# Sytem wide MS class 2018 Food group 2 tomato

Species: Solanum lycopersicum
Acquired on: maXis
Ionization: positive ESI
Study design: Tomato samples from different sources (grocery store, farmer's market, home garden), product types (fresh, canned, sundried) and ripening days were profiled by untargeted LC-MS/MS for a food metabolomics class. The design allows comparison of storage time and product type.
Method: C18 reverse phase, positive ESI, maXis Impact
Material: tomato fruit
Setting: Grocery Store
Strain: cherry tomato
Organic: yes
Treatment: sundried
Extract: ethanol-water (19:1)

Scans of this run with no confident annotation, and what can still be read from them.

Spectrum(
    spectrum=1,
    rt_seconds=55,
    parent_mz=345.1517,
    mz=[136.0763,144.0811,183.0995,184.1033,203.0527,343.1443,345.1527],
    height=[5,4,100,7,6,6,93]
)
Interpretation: Losses from the precursor: C6H10O5 to 183.0995. No confident formula. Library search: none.

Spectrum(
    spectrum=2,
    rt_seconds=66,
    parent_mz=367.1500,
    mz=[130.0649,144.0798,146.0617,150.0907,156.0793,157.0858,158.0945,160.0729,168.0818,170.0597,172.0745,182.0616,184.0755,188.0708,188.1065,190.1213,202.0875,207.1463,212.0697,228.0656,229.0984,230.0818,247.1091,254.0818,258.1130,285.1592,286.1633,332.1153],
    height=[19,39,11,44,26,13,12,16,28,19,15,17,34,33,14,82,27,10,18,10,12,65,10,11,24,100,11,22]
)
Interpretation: Small ions: 157.0858 C8H13O3+, 130.0649 C9H8N+. Often a marker: 130.0649 (indole methylene); isomers are possible. No confident formula. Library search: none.

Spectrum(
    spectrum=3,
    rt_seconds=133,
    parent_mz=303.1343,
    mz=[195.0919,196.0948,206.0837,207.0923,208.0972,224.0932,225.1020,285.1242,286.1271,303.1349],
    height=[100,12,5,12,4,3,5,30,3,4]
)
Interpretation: Tentatively Aspergillspin B, OCC(O)C(O)CC(O)c1nccc2c1[nH]c1ccccc12 (C16H18N2O4, [M+H]+). Class: Harmala alkaloids.
Ranked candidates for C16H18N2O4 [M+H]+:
  Aspergillspin B, OCC(O)C(O)CC(O)c1nccc2c1[nH]c1ccccc12 63%
  none of these 37%
Fragment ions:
  m/z 195.0919 C13H11N2+ (loss of C3H8O4)
  m/z 207.0923 C14H11N2+ (loss of C2H8O4)
  m/z 225.1020 C14H13N2O+ (loss of C2H6O3)
  m/z 285.1242 C16H17N2O3+ (loss of H2O)
  m/z 303.1349 C16H19N2O4+ precursor

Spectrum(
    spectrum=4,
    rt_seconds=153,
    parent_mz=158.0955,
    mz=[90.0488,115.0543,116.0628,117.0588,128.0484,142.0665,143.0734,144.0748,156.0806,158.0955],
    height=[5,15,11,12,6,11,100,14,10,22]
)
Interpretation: Small ions: 156.0806 C11H10N+, 115.0543 C9H7+. No confident formula. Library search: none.

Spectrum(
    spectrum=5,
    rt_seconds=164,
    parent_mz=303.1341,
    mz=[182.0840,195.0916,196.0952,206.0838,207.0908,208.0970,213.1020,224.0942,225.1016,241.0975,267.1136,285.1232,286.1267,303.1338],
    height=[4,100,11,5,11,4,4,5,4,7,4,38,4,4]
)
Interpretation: Tentatively Aspergillspin B, OCC(O)C(O)CC(O)c1nccc2c1[nH]c1ccccc12 (C16H18N2O4, [M+H]+). Class: Harmala alkaloids.
Ranked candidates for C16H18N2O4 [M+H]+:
  Aspergillspin B, OCC(O)C(O)CC(O)c1nccc2c1[nH]c1ccccc12 63%
  none of these 37%
Fragment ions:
  m/z 195.0916 C13H11N2+ (loss of C3H8O4)
  m/z 207.0908 C14H11N2+ (loss of C2H8O4)
  m/z 213.1020 C13H13N2O+ (loss of C3H6O3)
  m/z 225.1016 C14H13N2O+ (loss of C2H6O3)
  m/z 241.0975 C14H13N2O2+ (loss of C2H6O2)
  m/z 285.1232 C16H17N2O3+ (loss of H2O)
  m/z 303.1338 C16H19N2O4+ precursor

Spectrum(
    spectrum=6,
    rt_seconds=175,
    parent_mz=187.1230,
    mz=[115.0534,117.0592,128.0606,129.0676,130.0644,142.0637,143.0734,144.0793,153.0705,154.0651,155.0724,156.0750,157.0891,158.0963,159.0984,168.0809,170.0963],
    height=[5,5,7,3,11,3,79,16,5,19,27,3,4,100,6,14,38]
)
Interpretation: Tentatively Tetrahydroharman, CC1NCCc2c1[nH]c1ccccc21 (C12H14N2, [M+H]+).
Ranked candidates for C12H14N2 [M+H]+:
  Tetrahydroharman, CC1NCCc2c1[nH]c1ccccc21 63%
  1-methyl-2,3,4,5-tetrahydro-1H-pyrido[4,3-b]indole, CC1NCCc2[nH]c3ccccc3c21 6%
  none of these 31%
Fragment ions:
  m/z 115.0534 C9H7+ (loss of C3H8N2)
  m/z 130.0644 C9H8N+ (loss of C3H7N)
  m/z 143.0734 C10H9N+•
  m/z 155.0724 C11H9N+•
  m/z 158.0963 C11H12N+ (loss of CH3N)
  m/z 170.0963 C12H12N+ (loss of NH3)

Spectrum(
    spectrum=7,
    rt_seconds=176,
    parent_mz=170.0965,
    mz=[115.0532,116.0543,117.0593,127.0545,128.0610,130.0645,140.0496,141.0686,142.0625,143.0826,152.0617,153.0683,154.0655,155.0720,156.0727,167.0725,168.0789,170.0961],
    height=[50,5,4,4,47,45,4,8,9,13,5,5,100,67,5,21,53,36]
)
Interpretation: Ion formula C12H12N+; adduct and structure open. A better scan would help confirm this.
Fragment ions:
  m/z 127.0545 C10H7+ (loss of C2H5N)
  m/z 130.0645 C9H8N+ (loss of C3H4)
  m/z 154.0655 C11H8N+ (loss of CH4)
  m/z 155.0720 C11H9N+•
  m/z 170.0961 C12H12N+ precursor

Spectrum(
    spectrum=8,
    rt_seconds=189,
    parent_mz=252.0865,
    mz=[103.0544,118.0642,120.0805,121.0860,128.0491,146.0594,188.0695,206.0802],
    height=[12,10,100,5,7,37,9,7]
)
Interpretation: Tentatively n-carboxyacetyl-d-phenylalanine, O=C(O)CC(=O)NC(Cc1ccccc1)C(=O)O (C12H13NO5, [M+H]+).
Ranked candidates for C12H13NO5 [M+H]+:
  n-carboxyacetyl-d-phenylalanine, O=C(O)CC(=O)NC(Cc1ccccc1)C(=O)O 52%
  none of these 48%
Fragment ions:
  m/z 103.0544 C8H7+ (loss of C4H7NO5)
  m/z 118.0642 C8H8N+ (loss of C4H6O5)
  m/z 120.0805 C8H10N+ (loss of C4H4O5)
  m/z 128.0491 C9H6N+ (loss of C3H8O5)
  m/z 146.0594 C9H8NO+ (loss of C3H6O4)

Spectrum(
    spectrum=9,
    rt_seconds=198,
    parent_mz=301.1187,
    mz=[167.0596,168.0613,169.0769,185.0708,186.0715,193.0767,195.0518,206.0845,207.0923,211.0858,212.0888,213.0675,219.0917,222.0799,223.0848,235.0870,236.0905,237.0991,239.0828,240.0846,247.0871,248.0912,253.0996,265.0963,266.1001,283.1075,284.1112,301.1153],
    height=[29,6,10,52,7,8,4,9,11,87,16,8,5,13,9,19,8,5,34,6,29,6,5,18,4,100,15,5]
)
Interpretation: Tentatively 3,4,5-trihydroxy-1-(9H-pyrido[3,4-b]indol-1-yl)pentan-1-one, O=C(CC(O)C(O)CO)c1nccc2c1[nH]c1ccccc12 (C16H16N2O4, [M+H]+). Class: Harmala alkaloids.
Ranked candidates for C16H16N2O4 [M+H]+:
  3,4,5-trihydroxy-1-(9H-pyrido[3,4-b]indol-1-yl)pentan-1-one, O=C(CC(O)C(O)CO)c1nccc2c1[nH]c1ccccc12 53%
  none of these 47%
Fragment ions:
  m/z 167.0596 C11H7N2+ (loss of C5H10O4)
  m/z 169.0769 C11H9N2+ (loss of C5H8O4)
  m/z 185.0708 C11H9N2O+ (loss of C5H8O3)
  m/z 193.0767 C13H9N2+ (loss of C3H8O4)
  m/z 207.0923 C14H11N2+ (loss of C2H6O4)
  m/z 211.0858 C13H11N2O+ (loss of C3H6O3)
  m/z 219.0917 C15H11N2+ (loss of CH6O4)
  m/z 235.0870 C15H11N2O+ (loss of CH6O3)
  m/z 247.0871 C16H11N2O+ (loss of 3 H2O)
  m/z 265.0963 C16H13N2O2+ (loss of 2 H2O)
  m/z 283.1075 C16H15N2O3+ (loss of H2O)
  m/z 301.1153 C16H17N2O4+ precursor

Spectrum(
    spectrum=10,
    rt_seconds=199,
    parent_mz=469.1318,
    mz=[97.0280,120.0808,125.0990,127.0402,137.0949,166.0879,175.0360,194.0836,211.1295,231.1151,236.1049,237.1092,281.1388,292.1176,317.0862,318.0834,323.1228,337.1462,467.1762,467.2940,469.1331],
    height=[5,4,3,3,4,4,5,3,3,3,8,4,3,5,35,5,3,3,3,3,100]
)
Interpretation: Small ions: 120.0808 C8H10N+, 97.0280 C5H5O2+. No confident formula. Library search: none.

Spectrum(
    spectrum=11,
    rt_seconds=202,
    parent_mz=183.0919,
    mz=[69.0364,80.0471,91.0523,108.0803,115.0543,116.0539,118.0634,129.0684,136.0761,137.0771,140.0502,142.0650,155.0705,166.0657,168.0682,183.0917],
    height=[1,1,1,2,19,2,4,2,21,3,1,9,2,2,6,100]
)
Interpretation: Ion formula C12H11N2+; adduct and structure open. Class: Harmala alkaloids.
Fragment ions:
  m/z 115.0543 C9H7+ (loss of C3H4N2)
  m/z 140.0502 C10H6N+ (loss of C2H5N)
  m/z 142.0650 C10H8N+ (loss of C2H3N)
  m/z 166.0657 C12H8N+ (loss of NH3)
  m/z 168.0682 C11H8N2+•
  m/z 183.0917 C12H11N2+ precursor

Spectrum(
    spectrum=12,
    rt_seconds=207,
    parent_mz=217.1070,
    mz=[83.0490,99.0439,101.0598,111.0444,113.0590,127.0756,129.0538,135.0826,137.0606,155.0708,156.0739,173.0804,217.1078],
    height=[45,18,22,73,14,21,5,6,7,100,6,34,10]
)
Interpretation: Likely formula C10H16O5 ([M+H]+, ion C10H17O5+).
Ranked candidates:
  Lactone G (AA-DEG), O=C1CCCCC(=O)OCCOCCO1 as [M+H]+ 30%
  bis(2-hydroxyethyl) hexanedioate, O=C(CCCCC(=O)OCCO)OCCO as [M+H-H2O]+ 14%
  none of these 56%
Fragment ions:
  m/z 83.0490 C5H7O+ (loss of C5H10O4)
  m/z 99.0439 C5H7O2+ (loss of C5H10O3)
  m/z 101.0598 C5H9O2+ (loss of C5H8O3)
  m/z 111.0444 C6H7O2+ (loss of C4H10O3)
  m/z 113.0590 C6H9O2+ (loss of C4H8O3)
  m/z 127.0756 C7H11O2+ (loss of C3H6O3)
  m/z 129.0538 C6H9O3+ (loss of C4H8O2)
  m/z 137.0606 C8H9O2+ (loss of C2H8O3)
  m/z 155.0708 C8H11O3+ (loss of C2H6O2)
  m/z 173.0804 C8H13O4+ (loss of C2H4O)
  m/z 217.1078 C10H17O5+ precursor

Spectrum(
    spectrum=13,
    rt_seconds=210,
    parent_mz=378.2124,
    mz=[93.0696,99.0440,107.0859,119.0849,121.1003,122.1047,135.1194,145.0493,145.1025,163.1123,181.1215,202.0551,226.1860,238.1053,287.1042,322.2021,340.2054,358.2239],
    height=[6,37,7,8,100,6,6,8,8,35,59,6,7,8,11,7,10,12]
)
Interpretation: Likely formula C17H28O8 ([M+NH4]+, ion C17H32NO8+).
Fragment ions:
  m/z 93.0696 C7H9+
  m/z 99.0440 C5H7O2+
  m/z 107.0859 C8H11+
  m/z 119.0849 C9H11+
  m/z 121.1003 C9H13+
  m/z 145.0493 C6H9O4+
  m/z 163.1123 C11H15O+
  m/z 181.1215 C11H17O2+ (loss of C6H15NO6)
  m/z 202.0551 C4H12NO8+ (loss of C13H20)

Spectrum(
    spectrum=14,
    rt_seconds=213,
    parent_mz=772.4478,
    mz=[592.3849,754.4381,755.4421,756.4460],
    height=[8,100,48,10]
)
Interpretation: Likely formula C39H65NO14 ([M+H]+, ion C39H66NO14+).
Fragment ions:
  m/z 592.3849 C33H54NO8+ (loss of C6H12O6)
  m/z 754.4381 C39H64NO13+ (loss of H2O)

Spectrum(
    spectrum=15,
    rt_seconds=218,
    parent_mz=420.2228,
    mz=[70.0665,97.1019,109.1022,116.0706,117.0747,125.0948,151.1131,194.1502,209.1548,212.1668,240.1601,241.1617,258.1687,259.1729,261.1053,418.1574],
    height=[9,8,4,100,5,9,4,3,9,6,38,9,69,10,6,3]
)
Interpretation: Likely formula C19H33NO9 ([M+H]+, ion C19H34NO9+). A better scan would help confirm this.
Fragment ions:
  m/z 97.1019 C7H13+
  m/z 116.0706 C5H10NO2+
  m/z 240.1601 C13H22NO3+ (loss of C6H12O6)

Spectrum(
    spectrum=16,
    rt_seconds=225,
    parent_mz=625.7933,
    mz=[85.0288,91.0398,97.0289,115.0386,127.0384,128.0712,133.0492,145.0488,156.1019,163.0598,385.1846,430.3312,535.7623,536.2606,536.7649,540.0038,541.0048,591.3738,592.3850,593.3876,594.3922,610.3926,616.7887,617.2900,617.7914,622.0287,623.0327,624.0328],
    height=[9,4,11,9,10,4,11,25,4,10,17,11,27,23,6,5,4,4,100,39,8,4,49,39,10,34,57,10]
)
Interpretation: Small ions: 115.0386 C5H7O3+, 97.0289 C5H5O2+, 85.0288 C4H5O2+. No confident formula. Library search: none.

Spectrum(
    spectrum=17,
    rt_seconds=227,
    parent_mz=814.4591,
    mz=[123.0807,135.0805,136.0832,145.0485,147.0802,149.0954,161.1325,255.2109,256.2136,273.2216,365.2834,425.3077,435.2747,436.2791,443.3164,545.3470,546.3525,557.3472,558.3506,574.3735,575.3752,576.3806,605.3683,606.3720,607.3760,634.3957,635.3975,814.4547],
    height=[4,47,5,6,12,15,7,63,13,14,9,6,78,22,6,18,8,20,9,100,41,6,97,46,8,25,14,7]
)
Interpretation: Losses from the precursor: C6H12O6 to 634.3957. Small ions: 161.1325 C12H17+, 135.0805 C9H11O+. No confident formula. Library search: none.

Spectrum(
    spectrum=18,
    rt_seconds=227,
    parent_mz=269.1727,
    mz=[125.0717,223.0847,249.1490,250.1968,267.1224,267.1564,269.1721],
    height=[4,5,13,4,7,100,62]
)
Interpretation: Ion formula probably C13H26NaO4+.

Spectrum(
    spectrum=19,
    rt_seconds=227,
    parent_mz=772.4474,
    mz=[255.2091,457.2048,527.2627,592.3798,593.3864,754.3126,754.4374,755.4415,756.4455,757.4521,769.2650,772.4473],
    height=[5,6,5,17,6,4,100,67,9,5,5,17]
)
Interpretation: Likely formula C39H65NO14 ([M+H]+, ion C39H66NO14+).
Fragment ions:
  m/z 754.4374 C39H64NO13+ (loss of H2O)
  m/z 772.4473 C39H66NO14+ precursor
